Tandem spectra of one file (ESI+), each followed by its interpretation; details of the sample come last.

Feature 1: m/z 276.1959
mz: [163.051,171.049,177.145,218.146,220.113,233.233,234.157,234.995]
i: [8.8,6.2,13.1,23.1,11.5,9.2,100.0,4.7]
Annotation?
Ion formula C17H26NO2+; adduct and structure open. This scan alone may not settle the call. Much of the strong signal is not assigned to this ion. Elutes at 103 s.

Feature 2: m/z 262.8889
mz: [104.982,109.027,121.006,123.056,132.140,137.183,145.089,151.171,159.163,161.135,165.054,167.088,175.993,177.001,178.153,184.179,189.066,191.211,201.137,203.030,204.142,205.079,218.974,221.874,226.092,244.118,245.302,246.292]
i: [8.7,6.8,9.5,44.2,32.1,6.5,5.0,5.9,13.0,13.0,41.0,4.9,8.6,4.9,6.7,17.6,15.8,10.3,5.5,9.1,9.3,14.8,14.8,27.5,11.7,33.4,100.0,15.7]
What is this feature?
Likely inorganic or metal-containing ion. This scan alone may not settle the call. (p = 0.78). Elutes at 115 s.

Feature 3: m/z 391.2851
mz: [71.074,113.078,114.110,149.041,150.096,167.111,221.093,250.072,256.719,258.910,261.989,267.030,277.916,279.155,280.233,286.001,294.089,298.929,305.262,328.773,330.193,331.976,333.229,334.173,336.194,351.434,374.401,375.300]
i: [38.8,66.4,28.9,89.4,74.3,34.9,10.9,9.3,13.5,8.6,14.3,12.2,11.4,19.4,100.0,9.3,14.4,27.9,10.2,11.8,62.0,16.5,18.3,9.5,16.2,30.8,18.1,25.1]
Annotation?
Tentative composition C24H39O4+. This scan alone may not settle the call. Much of the strong signal is not assigned to this ion. Elutes at 115 s.

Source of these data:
Sample origin: Homo sapiens
Acquired on: LTQ Orbitrap Velos
Material: cells
Treatment: mock infection
Strain: HEK293T-ACE2
Study: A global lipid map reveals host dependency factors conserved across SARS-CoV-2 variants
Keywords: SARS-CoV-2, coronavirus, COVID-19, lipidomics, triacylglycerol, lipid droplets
